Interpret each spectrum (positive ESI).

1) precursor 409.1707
120.0809 = 100 <C8H10N+>
84.0445 = 61 <C4H6NO+>
70.0654 = 50 <C4H8N+>
86.0965 = 39 <C5H12N+>
166.0864 = 38 <C9H12NO2+>
235.1077 = 28 <C12H15N2O3+>
72.0811 = 27 <C4H10N+>
84.0808 = 27 <C5H10N+>
129.1024 = 21 <C6H13N2O+>
181.0609 = 19 <C8H9N2O3+>
244.0930 = 18 <C9H14N3O5+>
133.0610 = 17 <C4H9N2O3+>
132.1021 = 16 <C6H14NO2+>
136.0761 = 16 <C8H10NO+>
328.1293 = 16 <C17H18N3O4+ (loss of CH7NO3)>
130.0502 = 16 <C5H8NO3+>
226.0823 = 14 <C9H12N3O4+>
70.0290 = 14 <C3H4NO+>
Annotation: Tentatively Gln-Asp-Phe, NC(=O)CCC(N)C(=O)NC(CC(=O)O)C(=O)NC(Cc1ccccc1)C(=O)O or a related isomer (C18H24N4O7, [M+H]+). (p = 0.64). Observed at 1.4 min.
Possible structures for C18H24N4O7 [M+H]+ (probability): Gln-Asp-Phe, NC(=O)CCC(N)C(=O)NC(CC(=O)O)C(=O)NC(Cc1ccccc1)C(=O)O, p=0.64; other, p=0.36

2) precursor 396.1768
70.0654 = 100 <C4H8N+>
72.0811 = 83 <C4H10N+>
203.1030 = 78 <C8H15N2O4+>
86.0965 = 69 <C5H12N+>
84.0809 = 52 <C5H10N+>
129.1025 = 42 <C6H13N2O+>
84.0445 = 40 <C4H6NO+>
140.0710 = 39 <C7H10NO2+>
136.0761 = 37 <C8H10NO+>
231.0976 = 36 <C9H15N2O5+>
74.0603 = 31 <C3H8NO+>
120.0809 = 29 <C8H10N+>
110.0713 = 29 <C5H8N3+>
124.0873 = 27 <C6H10N3+>
116.0706 = 20 <C5H10NO2+>
102.0552 = 16 <C4H8NO2+>
56.0500 = 16 <C3H6N+>
168.0657 = 15 <C8H10NO3+>
Annotation: Tentatively Glu-Thr-Phe, CC(O)C(NC(=O)C(N)CCC(=O)O)C(=O)NC(Cc1ccccc1)C(=O)O or a related isomer (C18H25N3O7, [M+H]+). (p = 0.51). Observed at 1.9 min.
Possible structures for C18H25N3O7 [M+H]+ (probability): Thr-Glu-Phe, CC(O)C(N)C(=O)NC(CCC(=O)O)C(=O)NC(Cc1ccccc1)C(=O)O, p=0.28; Glu-Thr-Phe, CC(O)C(NC(=O)C(N)CCC(=O)O)C(=O)NC(Cc1ccccc1)C(=O)O, p=0.04; other, p=0.68

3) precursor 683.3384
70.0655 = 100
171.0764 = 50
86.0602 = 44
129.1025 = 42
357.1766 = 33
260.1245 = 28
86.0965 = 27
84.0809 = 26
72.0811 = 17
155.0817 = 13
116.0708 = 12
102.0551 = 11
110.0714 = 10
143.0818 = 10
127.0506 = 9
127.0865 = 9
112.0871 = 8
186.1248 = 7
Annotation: Small ions: 171.0764 C7H11N2O3+, 155.0817 C7H11N2O2+, 143.0818 C6H11N2O2+, 129.1025 C6H13N2O+, 127.0865 C6H11N2O+, 127.0506 C5H7N2O2+, 116.0708 C5H10NO2+, 112.0871 C5H10N3+, 110.0714 C5H8N3+, 102.0551 C4H8NO2+, 86.0965 C5H12N+, 86.0602 C4H8NO+, 84.0809 C5H10N+, 72.0811 C4H10N+, 70.0655 C4H8N+. Observed at 2.0 min.

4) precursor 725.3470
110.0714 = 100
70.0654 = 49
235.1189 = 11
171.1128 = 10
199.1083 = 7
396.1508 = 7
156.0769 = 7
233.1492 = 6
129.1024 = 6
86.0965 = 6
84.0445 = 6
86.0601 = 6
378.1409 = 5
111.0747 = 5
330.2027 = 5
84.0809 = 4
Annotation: Small ions: 171.1128 C8H15N2O2+, 156.0769 C6H10N3O2+, 129.1024 C6H13N2O+, 110.0714 C5H8N3+, 86.0965 C5H12N+, 86.0601 C4H8NO+, 84.0445 C4H6NO+, 70.0654 C4H8N+. Observed at 2.1 min.

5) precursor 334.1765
86.0965 = 100 <C5H12N+>
70.0654 = 69 <C4H8N+>
120.0809 = 33 <C8H10N+>
221.0919 = 28 <C11H13N2O3+>
129.1025 = 23 <C6H13N2O+>
84.0808 = 23 <C5H10N+>
72.0810 = 22 <C4H10N+>
175.0868 = 15 <C10H11N2O+>
116.0707 = 13 <C5H10NO2+>
141.1025 = 11 <C7H13N2O+>
87.0998 = 11
110.0714 = 10 <C5H8N3+>
74.0603 = 7 <C3H8NO+>
169.0971 = 7 <C8H13N2O2+>
188.1478 = 7
69.0701 = 7 <C5H9+>
233.1649 = 7 <C14H21N2O+>
223.1075 = 5 <C11H15N2O3+>
Annotation: Best ion formula, uncertain: C17H24N3O4+. Another ion of the same compound would help confirm this. (p = 0.90). Observed at 2.2 min.

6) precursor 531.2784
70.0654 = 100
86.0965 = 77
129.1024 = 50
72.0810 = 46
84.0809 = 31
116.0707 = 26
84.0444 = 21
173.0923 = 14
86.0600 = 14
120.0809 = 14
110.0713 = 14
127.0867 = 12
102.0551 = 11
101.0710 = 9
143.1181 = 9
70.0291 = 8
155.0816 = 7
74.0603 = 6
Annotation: Small ions: 173.0923 C7H13N2O3+, 155.0816 C7H11N2O2+, 143.1181 C7H15N2O+, 129.1024 C6H13N2O+, 127.0867 C6H11N2O+, 120.0809 C8H10N+, 116.0707 C5H10NO2+, 110.0713 C5H8N3+, 102.0551 C4H8NO2+, 101.0710 C4H9N2O+, 86.0965 C5H12N+, 86.0600 C4H8NO+, 84.0809 C5H10N+, 84.0444 C4H6NO+, 74.0603 C3H8NO+, 72.0810 C4H10N+, 70.0654 C4H8N+, 70.0291 C3H4NO+. Tentative formulas, best first: C25H40N4NaO7+, score 0.11. Observed at 2.3 min.

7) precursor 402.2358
86.0965 = 100 <C5H12N+>
72.0810 = 93 <C4H10N+>
129.1024 = 47 <C6H13N2O+>
70.0654 = 38 <C4H8N+>
132.1022 = 36 <C6H14NO2+>
84.0809 = 23 <C5H10N+>
84.0445 = 17 <C4H6NO+>
120.0810 = 13 <C8H10N+>
110.0714 = 11 <C5H8N3+>
344.6999 = 10
246.1446 = 10 <C10H20N3O4+>
116.0707 = 9 <C5H10NO2+>
70.0291 = 9 <C3H4NO+>
244.1288 = 9 <C10H18N3O4+>
157.0971 = 9 <C7H13N2O2+>
143.1180 = 8 <C7H15N2O+>
272.1238 = 7 <C11H18N3O5+>
173.0557 = 7 <C6H9N2O4+>
Annotation: Likely formula C17H31N5O6 ([M+H]+, ion C17H32N5O6+). A better scan would help confirm this. (p = 0.78). Observed at 2.3 min.

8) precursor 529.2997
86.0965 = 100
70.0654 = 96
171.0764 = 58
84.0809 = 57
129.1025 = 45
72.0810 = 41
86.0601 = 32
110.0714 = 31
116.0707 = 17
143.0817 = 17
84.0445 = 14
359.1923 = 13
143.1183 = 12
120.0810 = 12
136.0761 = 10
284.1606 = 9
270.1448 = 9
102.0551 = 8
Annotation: Small ions: 171.0764 C7H11N2O3+, 143.1183 C7H15N2O+, 143.0817 C6H11N2O2+, 136.0761 C8H10NO+, 129.1025 C6H13N2O+, 120.0810 C8H10N+, 116.0707 C5H10NO2+, 110.0714 C5H8N3+, 102.0551 C4H8NO2+, 86.0965 C5H12N+, 86.0601 C4H8NO+, 84.0809 C5H10N+, 84.0445 C4H6NO+, 72.0810 C4H10N+, 70.0654 C4H8N+. Observed at 2.4 min.

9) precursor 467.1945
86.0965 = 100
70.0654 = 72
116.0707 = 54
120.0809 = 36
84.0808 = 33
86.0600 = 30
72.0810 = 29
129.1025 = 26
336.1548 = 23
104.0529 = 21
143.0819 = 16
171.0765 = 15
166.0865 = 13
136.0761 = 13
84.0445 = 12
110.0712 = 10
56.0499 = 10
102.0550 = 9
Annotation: Small ions: 171.0765 C7H11N2O3+, 166.0865 C9H12NO2+, 143.0819 C6H11N2O2+, 136.0761 C8H10NO+, 129.1025 C6H13N2O+, 120.0809 C8H10N+, 116.0707 C5H10NO2+, 110.0712 C5H8N3+, 102.0550 C4H8NO2+, 86.0965 C5H12N+, 86.0600 C4H8NO+, 84.0808 C5H10N+, 84.0445 C4H6NO+, 72.0810 C4H10N+, 70.0654 C4H8N+, 56.0499 C3H6N+. Observed at 2.6 min.

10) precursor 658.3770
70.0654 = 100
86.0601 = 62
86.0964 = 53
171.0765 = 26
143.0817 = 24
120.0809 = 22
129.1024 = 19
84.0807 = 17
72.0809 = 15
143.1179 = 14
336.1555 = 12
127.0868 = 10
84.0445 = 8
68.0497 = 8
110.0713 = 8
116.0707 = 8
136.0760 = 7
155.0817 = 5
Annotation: Small ions: 171.0765 C7H11N2O3+, 155.0817 C7H11N2O2+, 143.1179 C7H15N2O+, 143.0817 C6H11N2O2+, 136.0760 C8H10NO+, 129.1024 C6H13N2O+, 127.0868 C6H11N2O+, 120.0809 C8H10N+, 116.0707 C5H10NO2+, 110.0713 C5H8N3+, 86.0964 C5H12N+, 86.0601 C4H8NO+, 84.0807 C5H10N+, 84.0445 C4H6NO+, 72.0809 C4H10N+, 70.0654 C4H8N+, 68.0497 C4H6N+. Observed at 2.6 min.

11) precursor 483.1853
86.0965 = 100 <C5H12N+>
70.0654 = 91 <C4H8N+>
72.0810 = 55 <C4H10N+>
120.0809 = 42 <C8H10N+>
233.1282 = 31 <C13H17N2O2+>
129.1025 = 30 <C6H13N2O+>
84.0809 = 28 <C5H10N+>
136.0759 = 27 <C8H10NO+>
116.0707 = 20 <C5H10NO2+>
483.1845 = 18 <precursor>
166.0863 = 18 <C9H12NO2+>
154.0863 = 16 <C8H12NO2+>
336.1172 = 16 <C13H19N3NaO6+>
126.0917 = 16 <C7H12NO+>
110.0715 = 15 <C5H8N3+>
84.0445 = 13 <C4H6NO+>
231.0738 = 12 <C10H12N2NaO3+>
91.8898 = 9
Annotation: Likely formula C22H28N4O7 ([M+Na]+, ion C22H28N4NaO7+). Another ion of the same compound would help confirm this. (p = 0.72). Observed at 2.7 min.

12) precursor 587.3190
70.0654 = 100 <C4H8N+>
183.1495 = 55 <C10H19N2O+>
230.1135 = 46 <C9H16N3O4+>
211.1442 = 42 <C11H19N2O2+>
86.0965 = 36 <C5H12N+>
120.0809 = 16 <C8H10N+>
72.0810 = 12 <C4H10N+>
129.1024 = 11 <C6H13N2O+>
155.0817 = 11 <C7H11N2O2+>
84.0808 = 8 <C5H10N+>
358.2121 = 7 <C20H28N3O3+>
116.0708 = 7 <C5H10NO2+>
377.1817 = 7 <C18H25N4O5+>
184.1528 = 7
84.0445 = 5 <C4H6NO+>
136.0761 = 5 <C8H10NO+>
231.1171 = 4
Annotation: Likely formula C29H42N6O7 ([M+H]+, ion C29H43N6O7+). A better scan would help confirm this. (p = 0.79). Observed at 2.7 min.

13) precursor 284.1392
130.0653 = 100 <C9H8N+>
116.0706 = 51 <C5H10NO2+>
245.1284 = 46 <C14H17N2O2+ (loss of C2HN)>
70.0654 = 31 <C4H8N+>
120.0810 = 28 <C8H10N+>
86.0963 = 19 <C5H12N+>
284.1398 = 11 <precursor>
142.0867 = 10 <C7H12NO2+>
72.0811 = 10 <C4H10N+>
131.0686 = 9
132.0810 = 9 <C9H10N+>
268.0966 = 9
98.0602 = 7 <C5H8NO+>
81.0336 = 7 <C5H5O+>
208.0754 = 5 <C14H10NO+ (loss of C2H8N2O)>
217.1339 = 5 <C13H17N2O+ (loss of C3HNO)>
170.0601 = 4 <C11H8NO+>
246.2894 = 4
Annotation: Likely cyclo(L-Trp-L-Pro), O=C1NC(Cc2c[nH]c3ccccc23)C(=O)N2CCCC12 or a close isomer (C16H17N3O2, [M+H]+). (p = 0.78). Observed at 2.8 min.
Possible structures for C16H17N3O2 [M+H]+ (probability): cyclo(L-Trp-L-Pro), O=C1NC(Cc2c[nH]c3ccccc23)C(=O)N2CCCC12, p=0.78; CC=C1C(=O)NC(Cc2c[nH]c3ccccc23)C(=O)N1C, p=0.04; other, p=0.18

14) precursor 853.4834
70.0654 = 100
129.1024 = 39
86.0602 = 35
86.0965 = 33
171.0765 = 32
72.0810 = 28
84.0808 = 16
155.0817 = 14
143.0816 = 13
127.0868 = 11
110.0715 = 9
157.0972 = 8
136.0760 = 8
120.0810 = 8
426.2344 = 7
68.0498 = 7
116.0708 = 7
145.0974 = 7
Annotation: Small ions: 171.0765 C7H11N2O3+, 157.0972 C7H13N2O2+, 155.0817 C7H11N2O2+, 145.0974 C6H13N2O2+, 143.0816 C6H11N2O2+, 136.0760 C8H10NO+, 129.1024 C6H13N2O+, 127.0868 C6H11N2O+, 120.0810 C8H10N+, 116.0708 C5H10NO2+, 110.0715 C5H8N3+, 86.0965 C5H12N+, 86.0602 C4H8NO+, 84.0808 C5H10N+, 72.0810 C4H10N+, 70.0654 C4H8N+, 68.0498 C4H6N+. Observed at 2.8 min.

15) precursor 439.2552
116.0707 = 100 <C5H10NO2+>
86.0965 = 83 <C5H12N+>
70.0654 = 65 <C4H8N+>
72.0810 = 35 <C4H10N+>
183.1494 = 22 <C10H19N2O+>
84.0809 = 17 <C5H10N+>
120.0809 = 16 <C8H10N+>
229.1548 = 12 <C11H21N2O3+>
169.1334 = 12 <C9H17N2O+>
211.1445 = 11 <C11H19N2O2+>
129.1026 = 9 <C6H13N2O+>
197.1288 = 8 <C10H17N2O2+>
91.8882 = 8
117.0739 = 7
110.0713 = 7 <C5H8N3+>
263.2113 = 6 <C16H27N2O+>
231.1706 = 5 <C11H23N2O3+>
87.0998 = 5
Annotation: Likely formula C21H34N4O6 ([M+H]+, ion C21H35N4O6+). (p = 0.81). Observed at 2.9 min.

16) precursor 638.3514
70.0654 = 100 <C4H8N+>
116.0708 = 81 <C5H10NO2+>
72.0810 = 72 <C4H10N+>
129.1022 = 29 <C6H13N2O+>
86.0965 = 26 <C5H12N+>
183.1496 = 20 <C10H19N2O+>
120.0810 = 15 <C8H10N+>
177.1024 = 12 <C10H13N2O+>
171.0765 = 10 <C7H11N2O3+>
110.0714 = 9 <C5H8N3+>
84.0808 = 8 <C5H10N+>
86.0602 = 8 <C4H8NO+>
297.1196 = 8 <C12H17N4O5+>
214.1193 = 8 <C9H16N3O3+>
256.1085 = 8 <C14H14N3O2+>
627.2447 = 7
256.0941 = 7 <C11H10N7O+>
55.0547 = 7 <C4H7+>
Annotation: Best ion formula, uncertain: C29H48N7O9+. Another ion of the same compound would help confirm this. (p = 0.83). Observed at 3.0 min.

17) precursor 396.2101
283.1264 = 100 <C11H20N2NaO5+>
396.2105 = 98 <precursor>
170.0424 = 45 <C5H9NNaO4+>
70.0654 = 33 <C4H8N+>
86.0965 = 29 <C5H12N+>
84.0808 = 15 <C5H10N+>
237.1204 = 13 <C10H18N2NaO3+>
120.0809 = 13 <C8H10N+>
129.1026 = 11 <C6H13N2O+>
85.1173 = 9
339.6622 = 9
216.0985 = 8 <C8H14N3O4+>
72.0811 = 8 <C4H10N+>
56.0500 = 7 <C3H6N+>
55.0546 = 6 <C4H7+>
Annotation: Best ion formula, uncertain: C17H31N3NaO6+. Another ion of the same compound would help confirm this. (p = 0.84). Observed at 3.0 min.

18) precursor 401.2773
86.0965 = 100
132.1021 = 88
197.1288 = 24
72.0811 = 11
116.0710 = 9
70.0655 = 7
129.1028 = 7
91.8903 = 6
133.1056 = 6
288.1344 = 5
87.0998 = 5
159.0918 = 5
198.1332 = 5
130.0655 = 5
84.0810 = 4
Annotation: Small ions: 159.0918 C10H11N2+, 132.1021 C6H14NO2+, 129.1028 C6H13N2O+, 116.0710 C5H10NO2+, 86.0965 C5H12N+, 72.0811 C4H10N+, 70.0655 C4H8N+. Observed at 3.0 min.

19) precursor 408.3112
355.2630 = 100 <C24H35O2+ (loss of 2 H2O + NH3)>
356.2664 = 26
373.2739 = 24 <C24H37O3+ (loss of H2O + NH3)>
337.2527 = 10 <C24H33O+ (loss of H9NO3)>
213.1638 = 8 <C16H21+>
245.1534 = 7
319.2423 = 7 <C24H31+ (loss of H11NO4)>
199.1486 = 7 <C15H19+>
374.2772 = 7
159.1167 = 6 <C12H15+>
227.1427 = 5
147.1168 = 5 <C11H15+>
105.0699 = 4 <C8H9+>
Annotation: Tentatively 7alpha-hydroxy-3-oxo-5beta-cholan-24-oate, CC(CCC(=O)O)C1CCC2C3C(O)CC4CC(=O)CCC4(C)C3CCC12C or a related isomer (C24H38O4, [M+NH4]+). (p = 0.68). Observed at 4.3 min.
Possible structures for C24H38O4 [M+NH4]+ (probability): Apocholic acid, CC(CCC(=O)O)C1CCC2=C3CCC4CC(O)CCC4(C)C3CC(O)C21C, p=0.30; 7alpha-hydroxy-3-oxo-5beta-cholan-24-oate, CC(CCC(=O)O)C1CCC2C3C(O)CC4CC(=O)CCC4(C)C3CCC12C, p=0.12; other, p=0.58

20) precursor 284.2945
284.2945 = 100 <precursor>
80.9480 = 24
266.2841 = 18 <C18H36N+ (loss of H2O)>
90.9766 = 9
95.0856 = 8 <C7H11+>
109.1013 = 7 <C8H13+>
83.0855 = 6 <C6H11+>
97.1011 = 6 <C7H13+>
57.0703 = 6 <C4H9+>
81.0699 = 6 <C6H9+>
55.0546 = 4 <C4H7+>
70.0654 = 4 <C4H8N+>
69.0702 = 4 <C5H9+>
71.0494 = 4 <C4H7O+>
205.0756 = 3
172.1064 = 3
149.0611 = 3
143.0525 = 3
Annotation: Likely formula C18H37NO ([M+H]+, ion C18H38NO+). (p = 0.84). Observed at 5.2 min.
Possible structures for C18H37NO [M+H]+ (probability): 1-deoxy-3-dehydrosphinganine, CCCCCCCCCCCCCCCC(=O)C(C)N, p=0.10; 2-aminooctadec-9-en-1-ol, CCCCCCCCC=CCCCCCCC(N)CO, p=0.05; other, p=0.85

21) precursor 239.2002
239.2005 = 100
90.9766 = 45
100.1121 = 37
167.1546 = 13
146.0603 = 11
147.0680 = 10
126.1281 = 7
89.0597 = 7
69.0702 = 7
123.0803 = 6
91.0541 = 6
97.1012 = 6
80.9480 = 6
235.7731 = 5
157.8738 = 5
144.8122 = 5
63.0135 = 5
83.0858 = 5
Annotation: Small ions: 167.1546 C10H19N2+, 123.0803 C8H11O+, 97.1012 C7H13+, 89.0597 C4H9O2+, 83.0858 C6H11+, 69.0702 C5H9+. Observed at 5.2 min.

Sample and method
Organism: Bacteroides massiliensis
Instrument: Q Exactive
Preparation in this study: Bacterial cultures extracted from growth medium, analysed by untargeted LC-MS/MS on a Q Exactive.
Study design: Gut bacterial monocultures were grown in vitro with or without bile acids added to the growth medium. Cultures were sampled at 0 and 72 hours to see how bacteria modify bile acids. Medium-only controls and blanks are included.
Time: 72 h
Material: bacterial culture
Strain: G000312445 | Phocaeicola massiliensis B84634 = Timone 84634 = DSM 17679 = JCM 13223
Treatment: bile acids added
Study: In vitro cultured bacteria with or with bile salts
MassIVE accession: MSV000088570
